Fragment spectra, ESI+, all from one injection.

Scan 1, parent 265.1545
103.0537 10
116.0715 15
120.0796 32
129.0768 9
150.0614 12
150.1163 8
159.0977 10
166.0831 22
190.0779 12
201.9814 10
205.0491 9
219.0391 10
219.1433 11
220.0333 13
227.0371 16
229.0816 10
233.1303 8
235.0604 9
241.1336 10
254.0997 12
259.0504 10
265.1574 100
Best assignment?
Fragments with one fitting formula: 103.0537 C8H7+. No confident formula. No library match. Elutes at 131 s.

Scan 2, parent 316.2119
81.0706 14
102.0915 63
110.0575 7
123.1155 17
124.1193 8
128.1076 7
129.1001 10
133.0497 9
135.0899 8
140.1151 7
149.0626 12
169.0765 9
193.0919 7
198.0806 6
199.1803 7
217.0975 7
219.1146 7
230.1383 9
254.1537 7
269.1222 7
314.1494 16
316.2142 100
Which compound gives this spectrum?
Fragments with one fitting formula: 133.0497 C5H9O4+, 102.0915 C5H12NO+. No confident formula. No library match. Elutes at 133 s.

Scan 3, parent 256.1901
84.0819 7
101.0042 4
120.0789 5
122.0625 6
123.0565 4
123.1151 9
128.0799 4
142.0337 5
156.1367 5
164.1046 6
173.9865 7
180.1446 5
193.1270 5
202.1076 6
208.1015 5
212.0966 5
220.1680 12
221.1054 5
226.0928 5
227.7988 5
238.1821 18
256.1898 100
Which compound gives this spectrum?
Mass differences fit 2 H2O to 220.1680. No confident formula. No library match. Elutes at 133 s.

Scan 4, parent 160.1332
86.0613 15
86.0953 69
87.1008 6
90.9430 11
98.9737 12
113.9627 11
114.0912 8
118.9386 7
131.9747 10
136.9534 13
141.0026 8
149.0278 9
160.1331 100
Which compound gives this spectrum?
Ion formula probably C8H18NO2+. Elutes at 133 s.

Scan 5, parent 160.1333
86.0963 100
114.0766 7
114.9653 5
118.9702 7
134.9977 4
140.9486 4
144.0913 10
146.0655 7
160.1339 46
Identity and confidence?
Ion formula probably C8H18NO2+. Estimated probability 0.89. Elutes at 134 s.
Fragment ions: 160.1339 C8H18NO2+ (precursor) | 86.0963 C5H12N+ loss of C3H6O2

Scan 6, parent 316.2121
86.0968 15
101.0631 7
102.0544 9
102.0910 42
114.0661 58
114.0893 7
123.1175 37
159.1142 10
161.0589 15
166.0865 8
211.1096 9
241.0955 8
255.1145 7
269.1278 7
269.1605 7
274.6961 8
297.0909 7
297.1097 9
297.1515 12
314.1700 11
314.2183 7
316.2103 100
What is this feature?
Fragments with one fitting formula: 114.0661 C4H8N3O+, 102.0910 C5H12NO+, 102.0544 C4H8NO2+, 86.0968 C5H12N+. No confident formula. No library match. Elutes at 135 s.

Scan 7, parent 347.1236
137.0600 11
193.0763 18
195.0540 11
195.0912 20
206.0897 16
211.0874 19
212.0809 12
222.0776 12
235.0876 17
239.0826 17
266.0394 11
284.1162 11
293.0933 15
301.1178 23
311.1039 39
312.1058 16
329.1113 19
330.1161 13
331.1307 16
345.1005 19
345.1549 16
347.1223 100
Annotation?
Ion formula probably C17H19N2O6+. Elutes at 135 s.

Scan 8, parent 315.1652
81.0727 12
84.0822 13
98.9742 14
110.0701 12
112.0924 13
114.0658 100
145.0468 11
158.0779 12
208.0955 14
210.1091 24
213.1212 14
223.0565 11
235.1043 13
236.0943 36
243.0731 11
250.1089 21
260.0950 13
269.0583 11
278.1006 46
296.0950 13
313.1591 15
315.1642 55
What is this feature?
Fragments with one fitting formula: 114.0658 C4H8N3O+. No confident formula. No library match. Elutes at 136 s.

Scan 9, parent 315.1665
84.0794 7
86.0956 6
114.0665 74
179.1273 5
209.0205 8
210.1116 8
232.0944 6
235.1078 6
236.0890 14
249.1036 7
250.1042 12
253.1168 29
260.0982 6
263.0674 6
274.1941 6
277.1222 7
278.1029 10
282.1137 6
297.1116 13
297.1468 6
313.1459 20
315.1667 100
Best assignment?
No confident formula. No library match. Elutes at 137 s.

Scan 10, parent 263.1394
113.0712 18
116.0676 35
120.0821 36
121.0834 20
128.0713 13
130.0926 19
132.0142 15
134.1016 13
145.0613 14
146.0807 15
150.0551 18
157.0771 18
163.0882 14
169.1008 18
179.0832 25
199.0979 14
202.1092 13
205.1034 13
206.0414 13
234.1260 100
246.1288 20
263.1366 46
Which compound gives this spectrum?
Fragments with one fitting formula: 169.1008 C13H13+, 113.0712 C5H9N2O+. No confident formula. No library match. Elutes at 138 s.

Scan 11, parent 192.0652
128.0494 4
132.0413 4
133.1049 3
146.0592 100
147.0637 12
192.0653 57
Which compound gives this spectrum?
[M+H]+ of C10H9NO3, probably (2-oxo-2,3-dihydro-1H-indol-3-yl)acetic acid, O=C(O)CC1C(O)=Nc2ccccc21. Likely class: Indoles and derivatives. A better scan would help confirm this. Estimated probability 0.73. Elutes at 140 s.
Possible structures for C10H9NO3 [M+H]+ (probability): (2-oxo-2,3-dihydro-1H-indol-3-yl)acetic acid, O=C(O)CC1C(O)=Nc2ccccc21 (0.73) | 4-hydroxy-1,2-dihydroquinoline-2-carboxylic acid, O=C(O)C1C=C(O)c2ccccc2N1 (0.03) | other (0.24)
Fragment ions: 192.0653 C10H10NO3+ (precursor) | 146.0592 C9H8NO+ loss of CH2O2

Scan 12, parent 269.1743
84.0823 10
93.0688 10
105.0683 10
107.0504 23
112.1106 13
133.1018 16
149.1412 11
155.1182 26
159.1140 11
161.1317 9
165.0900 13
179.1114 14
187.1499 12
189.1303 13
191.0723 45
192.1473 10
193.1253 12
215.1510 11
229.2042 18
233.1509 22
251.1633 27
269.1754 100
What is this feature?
Mass differences fit H2O to 251.1633. Fragments with one fitting formula: 161.1317 C12H17+. No confident formula. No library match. Elutes at 141 s.

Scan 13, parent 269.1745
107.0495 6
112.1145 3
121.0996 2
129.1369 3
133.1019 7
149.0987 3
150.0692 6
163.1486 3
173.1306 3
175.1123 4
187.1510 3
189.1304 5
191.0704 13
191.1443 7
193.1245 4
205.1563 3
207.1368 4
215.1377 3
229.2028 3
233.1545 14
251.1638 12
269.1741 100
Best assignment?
Ion formula C15H25O4+; adduct and structure open. A better scan would help confirm this. Elutes at 142 s.

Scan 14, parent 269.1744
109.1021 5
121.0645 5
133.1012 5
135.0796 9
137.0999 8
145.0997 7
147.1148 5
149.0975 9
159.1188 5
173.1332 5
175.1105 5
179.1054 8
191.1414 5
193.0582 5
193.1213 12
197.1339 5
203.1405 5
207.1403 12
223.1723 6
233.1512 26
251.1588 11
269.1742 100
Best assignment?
Ion formula C15H25O4+; adduct and structure open. Elutes at 144 s.

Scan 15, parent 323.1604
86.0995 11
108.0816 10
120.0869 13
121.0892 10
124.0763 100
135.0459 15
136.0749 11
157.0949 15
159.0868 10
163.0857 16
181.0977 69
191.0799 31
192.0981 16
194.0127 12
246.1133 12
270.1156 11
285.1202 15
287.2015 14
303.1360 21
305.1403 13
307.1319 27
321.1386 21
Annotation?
Ion formula probably C16H23N2O5+. A better scan would help confirm this. Elutes at 147 s.

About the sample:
Organism: Mus musculus
Instrument: Bruker impact HD (Q-TOF)
Study design: Untargeted metabolomics of maternal and fetal samples from mice at embryonic day 15.5 in a maternal immune stimulation (MIA) pregnancy model.
Time: embryonic day 15.5
Title: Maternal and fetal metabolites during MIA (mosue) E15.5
